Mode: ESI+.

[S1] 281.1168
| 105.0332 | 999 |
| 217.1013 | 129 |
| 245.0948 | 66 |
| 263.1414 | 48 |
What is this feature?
C18H17O3+; most likely C18H16O3 as [M+H]+. No structure assigned. It comes off at 977 s.
Peak formulas, by exact mass: m/z 105.0332 C7H5O+ (loss of C11H12O2) | m/z 217.1013 C17H13+ (loss of CH2O2 + H2O) | m/z 245.0948 C18H13O+ (loss of 2 H2O)

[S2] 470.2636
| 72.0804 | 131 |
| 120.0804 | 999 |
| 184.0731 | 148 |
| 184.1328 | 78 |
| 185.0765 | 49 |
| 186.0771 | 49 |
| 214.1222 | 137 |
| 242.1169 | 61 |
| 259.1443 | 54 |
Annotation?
Ion formula probably C26H36N3O5+. It comes off at 978 s.
Peak formulas, by exact mass: m/z 72.0804 C4H10N+ | m/z 120.0804 C8H10N+ | m/z 184.0731 C9H12O4+• | m/z 184.1328 C10H18NO2+ | m/z 214.1222 C14H16NO+ | m/z 242.1169 C15H16NO2+ | m/z 259.1443 C15H19N2O2+

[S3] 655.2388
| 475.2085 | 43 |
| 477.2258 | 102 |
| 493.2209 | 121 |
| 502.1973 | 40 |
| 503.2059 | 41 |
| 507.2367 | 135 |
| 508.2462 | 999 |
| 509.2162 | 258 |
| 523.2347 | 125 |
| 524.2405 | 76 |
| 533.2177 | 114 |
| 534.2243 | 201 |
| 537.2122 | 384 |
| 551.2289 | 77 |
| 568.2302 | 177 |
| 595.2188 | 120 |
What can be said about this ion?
Precursor loses C2H4O2 to 595.2188. Ranked ion formulas (unconfirmed): C35H35N4O9+, score 0.10. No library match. It comes off at 987 s.

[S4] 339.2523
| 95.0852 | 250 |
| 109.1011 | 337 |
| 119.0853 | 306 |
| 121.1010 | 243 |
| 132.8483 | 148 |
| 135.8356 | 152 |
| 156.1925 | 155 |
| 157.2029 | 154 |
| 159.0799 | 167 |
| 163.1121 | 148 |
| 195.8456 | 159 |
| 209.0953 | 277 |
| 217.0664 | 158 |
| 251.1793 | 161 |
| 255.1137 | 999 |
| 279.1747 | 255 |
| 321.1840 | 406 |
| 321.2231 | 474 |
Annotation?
Ion formula probably C20H35O4+. It comes off at 1018 s.

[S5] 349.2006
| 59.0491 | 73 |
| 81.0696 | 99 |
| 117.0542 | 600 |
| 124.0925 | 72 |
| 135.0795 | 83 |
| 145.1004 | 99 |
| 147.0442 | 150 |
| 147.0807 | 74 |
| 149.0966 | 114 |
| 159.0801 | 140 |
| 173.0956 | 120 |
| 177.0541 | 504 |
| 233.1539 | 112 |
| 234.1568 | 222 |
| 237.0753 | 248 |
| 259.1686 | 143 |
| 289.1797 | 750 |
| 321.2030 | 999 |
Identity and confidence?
Ion formula C20H29O5+; adduct and structure open. It comes off at 1027 s.
Peak formulas, by exact mass: m/z 59.0491 C3H7O+ | m/z 81.0696 C6H9+ | m/z 117.0542 C5H9O3+ | m/z 135.0795 C9H11O+ | m/z 145.1004 C11H13+ | m/z 147.0442 C9H7O2+ | m/z 147.0807 C10H11O+ | m/z 149.0966 C10H13O+ | m/z 159.0801 C11H11O+ (loss of C9H18O4) | m/z 173.0956 C12H13O+ (loss of C8H16O4) | m/z 177.0541 C10H9O3+ (loss of C10H20O2) | m/z 233.1539 C15H21O2+ (loss of C5H8O3) | m/z 237.0753 C12H13O5+ (loss of C8H16) | m/z 259.1686 C17H23O2+ (loss of C3H6O3) | m/z 289.1797 C18H25O3+ (loss of C2H4O2)

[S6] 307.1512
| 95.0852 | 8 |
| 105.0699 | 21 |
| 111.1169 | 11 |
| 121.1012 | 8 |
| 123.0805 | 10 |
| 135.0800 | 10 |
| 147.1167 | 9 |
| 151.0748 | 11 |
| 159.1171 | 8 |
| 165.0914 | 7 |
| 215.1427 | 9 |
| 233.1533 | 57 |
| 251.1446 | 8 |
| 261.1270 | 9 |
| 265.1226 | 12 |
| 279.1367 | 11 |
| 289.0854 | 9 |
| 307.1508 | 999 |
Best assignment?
Ion formula probably C15H24NaO5+. It comes off at 1041 s.
Peak formulas, by exact mass: m/z 95.0852 C7H11+ | m/z 105.0699 C8H9+ | m/z 111.1169 C8H15+ (loss of C7H9NaO5) | m/z 121.1012 C9H13+ (loss of C6H11NaO5) | m/z 123.0805 C8H11O+ (loss of C7H13NaO4) | m/z 135.0800 C9H11O+ (loss of C6H13NaO4) | m/z 147.1167 C11H15+ (loss of C4H9NaO5) | m/z 151.0748 C9H11O2+ (loss of C6H13NaO3) | m/z 159.1171 C12H15+ (loss of C3H9NaO5) | m/z 165.0914 C10H13O2+ (loss of C5H11NaO3) | m/z 215.1427 C15H19O+ (loss of H5NaO4) | m/z 233.1533 C15H21O2+ (loss of H3NaO3) | m/z 307.1508 C15H24NaO5+ (precursor)

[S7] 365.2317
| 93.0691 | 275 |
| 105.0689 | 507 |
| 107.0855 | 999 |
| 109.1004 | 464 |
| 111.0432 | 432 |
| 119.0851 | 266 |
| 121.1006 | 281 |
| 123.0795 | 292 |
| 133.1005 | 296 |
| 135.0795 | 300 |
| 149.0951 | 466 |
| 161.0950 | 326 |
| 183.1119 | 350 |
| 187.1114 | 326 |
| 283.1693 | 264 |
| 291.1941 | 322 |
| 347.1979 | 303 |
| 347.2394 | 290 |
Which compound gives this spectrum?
C21H33O5+; most likely C21H32O5 as [M+H]+. No structure assigned. It comes off at 1070 s.
Peak formulas, by exact mass: m/z 93.0691 C7H9+ | m/z 105.0689 C8H9+ | m/z 107.0855 C8H11+ | m/z 109.1004 C8H13+ | m/z 111.0432 C6H7O2+ | m/z 119.0851 C9H11+ | m/z 121.1006 C9H13+ | m/z 123.0795 C8H11O+ | m/z 133.1005 C10H13+ | m/z 135.0795 C9H11O+ | m/z 149.0951 C10H13O+ | m/z 161.0950 C11H13O+ | m/z 187.1114 C13H15O+ (loss of C8H18O4) | m/z 283.1693 C19H23O2+ (loss of C2H10O3) | m/z 291.1941 C18H27O3+ (loss of C3H6O2)

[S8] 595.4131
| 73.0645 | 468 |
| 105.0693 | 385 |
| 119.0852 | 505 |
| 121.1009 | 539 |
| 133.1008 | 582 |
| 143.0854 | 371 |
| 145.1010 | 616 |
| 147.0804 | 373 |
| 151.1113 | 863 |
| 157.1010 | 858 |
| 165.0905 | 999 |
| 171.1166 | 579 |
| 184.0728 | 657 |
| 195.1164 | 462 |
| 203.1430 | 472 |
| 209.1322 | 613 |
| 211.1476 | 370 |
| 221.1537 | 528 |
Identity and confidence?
Ranked ion formulas (unconfirmed): C41H55O3+, score 0.80; C33H59N2O5S+, score 0.11. If right, neutral C41H54O3, [M+H]+. Under C41H55O3+: main product ions: 221.1537 C14H21O2+, 211.1476 C16H19+, 209.1322 C16H17+, 203.1430 C14H19O+, 195.1164 C15H15+, 171.1166 C13H15+, 165.0905 C10H13O2+, 157.1010 C12H13+, 151.1113 C10H15O+, 147.0804 C10H11O+, 145.1010 C11H13+, 143.0854 C11H11+, 133.1008 C10H13+, 121.1009 C9H13+, 119.0852 C9H11+, 105.0693 C8H9+, 73.0645 C4H9O+. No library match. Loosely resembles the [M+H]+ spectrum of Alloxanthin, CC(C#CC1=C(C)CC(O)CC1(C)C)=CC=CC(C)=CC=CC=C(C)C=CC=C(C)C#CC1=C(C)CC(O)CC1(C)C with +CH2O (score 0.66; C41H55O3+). It comes off at 1138 s.

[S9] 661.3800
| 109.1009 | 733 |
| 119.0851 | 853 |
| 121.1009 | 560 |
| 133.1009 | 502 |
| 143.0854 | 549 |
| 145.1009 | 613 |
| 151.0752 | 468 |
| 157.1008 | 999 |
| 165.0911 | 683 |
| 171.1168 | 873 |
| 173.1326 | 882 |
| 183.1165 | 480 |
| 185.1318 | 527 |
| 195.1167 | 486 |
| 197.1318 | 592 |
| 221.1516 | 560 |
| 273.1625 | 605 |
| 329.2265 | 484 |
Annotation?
Fragments with one fitting formula: 173.1326 C13H17+, 171.1168 C13H15+, 165.0911 C10H13O2+, 157.1008 C12H13+, 151.0752 C9H11O2+, 145.1009 C11H13+, 143.0854 C11H11+, 133.1009 C10H13+, 121.1009 C9H13+, 119.0851 C9H11+, 109.1009 C8H13+. No formula scored well. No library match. It comes off at 1142 s.

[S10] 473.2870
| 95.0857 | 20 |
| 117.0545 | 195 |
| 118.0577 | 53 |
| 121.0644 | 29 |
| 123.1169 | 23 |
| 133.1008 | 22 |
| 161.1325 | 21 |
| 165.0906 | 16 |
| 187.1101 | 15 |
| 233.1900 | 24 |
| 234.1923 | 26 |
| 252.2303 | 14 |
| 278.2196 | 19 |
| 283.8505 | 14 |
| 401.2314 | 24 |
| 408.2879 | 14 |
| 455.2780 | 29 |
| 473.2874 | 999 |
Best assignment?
C26H42NaO6+; most likely C26H42O6 as [M+Na]+. No structure assigned. This scan alone may not settle the call. It comes off at 1185 s.
Chance of each structure for C26H42O6 [M+Na]+: CCCC1(C)CC2OC(=O)C=CC(C)CC3(O)OC(CC3(C)O)C(C)C=C(C)CCC2O1, p=0.10 | CCCC1(C)CC2OC(=O)C=CC(C)CC(=O)C(C)(O)CC(O)C(C)C=C(C)CCC2O1, p=0.05 | something else, p=0.85
Peak formulas, by exact mass: m/z 95.0857 C7H11+ | m/z 117.0545 C5H9O3+ | m/z 121.0644 C8H9O+ | m/z 123.1169 C9H15+ | m/z 133.1008 C10H13+ | m/z 161.1325 C12H17+ | m/z 165.0906 C10H13O2+ | m/z 233.1900 C16H25O+ | m/z 473.2874 C26H42NaO6+ (precursor)

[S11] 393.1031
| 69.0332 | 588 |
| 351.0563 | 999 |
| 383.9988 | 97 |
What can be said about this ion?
Precursor loses C3H6 to 351.0563. Fragments with one fitting formula: 69.0332 C4H5O+. Ranked ion formulas (unconfirmed): C16H17N4O8+, score 0.47; C16H25O7S2+, score 0.10. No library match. It comes off at 1210 s.

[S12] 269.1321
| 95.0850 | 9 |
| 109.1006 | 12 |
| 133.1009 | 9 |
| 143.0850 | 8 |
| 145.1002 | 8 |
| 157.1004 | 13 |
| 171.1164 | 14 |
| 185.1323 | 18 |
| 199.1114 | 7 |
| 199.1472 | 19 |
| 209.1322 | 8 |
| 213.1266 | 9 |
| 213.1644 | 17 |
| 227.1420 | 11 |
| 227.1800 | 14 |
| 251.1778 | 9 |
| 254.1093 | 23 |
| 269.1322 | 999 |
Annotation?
Fragments with one fitting formula: 133.1009 C10H13+, 109.1006 C8H13+, 95.0850 C7H11+. No formula scored well. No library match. It comes off at 1228 s.

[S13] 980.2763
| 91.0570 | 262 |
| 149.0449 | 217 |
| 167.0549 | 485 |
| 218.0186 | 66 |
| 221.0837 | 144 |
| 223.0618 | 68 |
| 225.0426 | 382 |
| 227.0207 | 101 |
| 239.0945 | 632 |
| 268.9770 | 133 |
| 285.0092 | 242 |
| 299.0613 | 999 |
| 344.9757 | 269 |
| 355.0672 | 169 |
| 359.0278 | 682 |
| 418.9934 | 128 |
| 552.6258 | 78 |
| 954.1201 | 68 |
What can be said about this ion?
Reads as siloxane background ion. It comes off at 1477 s.

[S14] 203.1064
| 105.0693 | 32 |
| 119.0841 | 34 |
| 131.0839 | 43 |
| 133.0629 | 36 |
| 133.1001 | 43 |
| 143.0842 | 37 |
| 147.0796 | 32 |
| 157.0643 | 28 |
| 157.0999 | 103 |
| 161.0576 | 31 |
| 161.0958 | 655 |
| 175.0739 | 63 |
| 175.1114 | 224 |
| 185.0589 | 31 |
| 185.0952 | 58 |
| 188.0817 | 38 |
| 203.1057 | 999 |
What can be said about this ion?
Ion formula C13H15O2+; adduct and structure open. This scan alone may not settle the call. It comes off at 1510 s.
Peak formulas, by exact mass: m/z 105.0693 C8H9+ (loss of C5H6O2) | m/z 133.1001 C10H13+ (loss of C3H2O2) | m/z 147.0796 C10H11O+ (loss of C3H4O) | m/z 157.0643 C11H9O+ (loss of C2H6O) | m/z 157.0999 C12H13+ (loss of CH2O2) | m/z 161.0958 C11H13O+ (loss of C2H2O) | m/z 175.1114 C12H15O+ (loss of CO) | m/z 185.0952 C13H13O+ (loss of H2O) | m/z 203.1057 C13H15O2+ (precursor)

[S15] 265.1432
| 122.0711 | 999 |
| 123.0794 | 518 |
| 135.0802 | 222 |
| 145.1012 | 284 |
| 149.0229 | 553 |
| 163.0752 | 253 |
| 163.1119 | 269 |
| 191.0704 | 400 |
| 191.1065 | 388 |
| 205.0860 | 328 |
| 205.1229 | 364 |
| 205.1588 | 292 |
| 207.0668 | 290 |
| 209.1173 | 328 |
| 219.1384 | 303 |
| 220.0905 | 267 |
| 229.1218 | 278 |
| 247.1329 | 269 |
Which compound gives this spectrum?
C15H21O4+; most likely C15H20O4 as [M+H]+. No structure assigned. It comes off at 1542 s.
Peak formulas, by exact mass: m/z 123.0794 C8H11O+ (loss of C7H10O3) | m/z 135.0802 C9H11O+ (loss of C6H10O3) | m/z 145.1012 C11H13+ (loss of C4H8O4) | m/z 149.0229 C8H5O3+ (loss of C7H16O) | m/z 163.0752 C10H11O2+ (loss of C5H10O2) | m/z 163.1119 C11H15O+ (loss of C4H6O3) | m/z 191.0704 C11H11O3+ (loss of C4H10O) | m/z 191.1065 C12H15O2+ (loss of C3H6O2) | m/z 205.0860 C12H13O3+ (loss of C3H8O) | m/z 209.1173 C12H17O3+ (loss of C3H4O) | m/z 219.1384 C14H19O2+ (loss of CH2O2) | m/z 229.1218 C15H17O2+ (loss of 2 H2O) | m/z 247.1329 C15H19O3+ (loss of H2O)

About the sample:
Source given for the study: environmental samples
Mass spectrometer: Q Exactive
Preparation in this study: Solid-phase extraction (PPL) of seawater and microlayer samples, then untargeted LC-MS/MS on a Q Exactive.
Extract: solid-phase extraction (PPL)
Material: dissolved organic matter
Setting: seaspray mesocosm
Study: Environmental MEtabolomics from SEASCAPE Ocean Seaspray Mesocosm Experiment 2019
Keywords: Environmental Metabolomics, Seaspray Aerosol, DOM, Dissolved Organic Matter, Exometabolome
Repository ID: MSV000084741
